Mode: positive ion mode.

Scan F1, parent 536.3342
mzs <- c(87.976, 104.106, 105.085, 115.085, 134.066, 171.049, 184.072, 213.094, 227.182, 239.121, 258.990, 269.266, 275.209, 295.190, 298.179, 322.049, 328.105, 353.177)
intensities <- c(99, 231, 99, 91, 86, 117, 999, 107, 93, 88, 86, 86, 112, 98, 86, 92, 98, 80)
annotation <- c(NA, "C5H14NO+", NA, NA, NA, NA, NA, NA, NA, NA, NA, NA, NA, "C17H27O4+", "C12H29NO5P+", NA, NA, NA)
What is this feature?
Tentative composition C26H51NO8P+. Class: Glycerophospholipids. Eluted at 5.5 min.

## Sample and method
Study organism: Homo sapiens
MS platform: maXis
Sample metadata: material: fermented food; food sample: FF13
Study: CF Sputum vs. Food
Accession: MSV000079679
